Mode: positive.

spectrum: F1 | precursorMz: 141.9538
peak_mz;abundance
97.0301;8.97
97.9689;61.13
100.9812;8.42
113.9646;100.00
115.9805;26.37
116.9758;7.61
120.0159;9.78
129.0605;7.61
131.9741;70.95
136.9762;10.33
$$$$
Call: Reads as inorganic or metal-containing ion. Confidence 0.80. RT 12.1 min.

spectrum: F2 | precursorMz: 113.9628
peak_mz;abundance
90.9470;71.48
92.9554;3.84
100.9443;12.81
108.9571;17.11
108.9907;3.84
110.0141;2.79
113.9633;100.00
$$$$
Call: Reads as inorganic or metal-containing ion. Confidence 0.80. RT 12.1 min.

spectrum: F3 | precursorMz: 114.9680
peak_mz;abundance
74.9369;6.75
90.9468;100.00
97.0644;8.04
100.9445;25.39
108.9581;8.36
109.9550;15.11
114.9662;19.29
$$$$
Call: Reads as inorganic or metal-containing ion. Confidence 0.80. RT 12.2 min.

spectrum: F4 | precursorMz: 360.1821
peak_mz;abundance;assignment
81.0721;8.15;
105.0335;27.27;C7H5O+
163.0761;100.00;C10H11O2+
164.0784;17.87;
223.0529;9.72;
268.8824;8.47;
302.9947;8.15;
314.8759;16.30;
332.8886;8.15;
343.3524;11.29;
$$$$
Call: [M+NH4]+ of C20H22O5; probably Di(propylene glycol) dibenzoate, CC(COCC(C)OC(=O)c1ccccc1)OC(=O)c1ccccc1 or a near isomer. This scan alone may not settle the call. Confidence 0.79. RT 12.3 min.
Chance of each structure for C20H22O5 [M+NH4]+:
- 46% Di(propylene glycol) dibenzoate, CC(COCC(C)OC(=O)c1ccccc1)OC(=O)c1ccccc1
- 19% 2-(2-benzoyloxypropoxy)propyl benzoate, CC(COC(=O)c1ccccc1)OCC(C)OC(=O)c1ccccc1
- 9% 2-(1-benzoyloxypropan-2-yloxy)propyl benzoate, CC(COC(=O)c1ccccc1)OC(C)COC(=O)c1ccccc1
- 8% 3-(3-benzoyloxypropoxy)propyl benzoate, O=C(OCCCOCCCOC(=O)c1ccccc1)c1ccccc1
- 18% something else

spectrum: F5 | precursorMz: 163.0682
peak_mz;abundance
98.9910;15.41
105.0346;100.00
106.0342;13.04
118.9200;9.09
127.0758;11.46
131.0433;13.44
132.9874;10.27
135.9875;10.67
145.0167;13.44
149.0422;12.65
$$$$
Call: No annotation. RT 12.4 min.

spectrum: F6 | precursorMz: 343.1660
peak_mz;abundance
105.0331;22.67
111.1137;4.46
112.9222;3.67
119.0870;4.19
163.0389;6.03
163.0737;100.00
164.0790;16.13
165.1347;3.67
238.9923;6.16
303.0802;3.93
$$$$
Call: Ion formula probably C19H23N2O4+. This scan alone may not settle the call. RT 12.4 min.

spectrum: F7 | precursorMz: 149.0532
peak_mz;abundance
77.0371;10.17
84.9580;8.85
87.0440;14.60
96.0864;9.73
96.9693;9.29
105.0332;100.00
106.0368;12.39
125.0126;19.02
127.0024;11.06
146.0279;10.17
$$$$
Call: No annotation. RT 12.9 min.

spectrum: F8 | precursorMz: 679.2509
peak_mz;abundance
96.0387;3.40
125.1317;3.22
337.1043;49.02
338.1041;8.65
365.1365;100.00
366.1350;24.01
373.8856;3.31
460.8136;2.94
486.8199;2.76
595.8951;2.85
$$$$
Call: Tentative formulas, best first: C35H39N2O12+ (score 0.10, explains 67%). RT 13.0 min.

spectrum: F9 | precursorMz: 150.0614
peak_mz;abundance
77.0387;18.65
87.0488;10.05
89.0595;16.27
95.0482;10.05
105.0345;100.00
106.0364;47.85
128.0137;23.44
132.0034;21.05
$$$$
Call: Unassigned. RT 13.0 min.

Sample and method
Organism or sample type: Homo sapiens
Acquired on: maXis
Sample metadata: material: feces
Dataset: Danone fermentation study
Keywords: fecal, fermentation, fermented foods
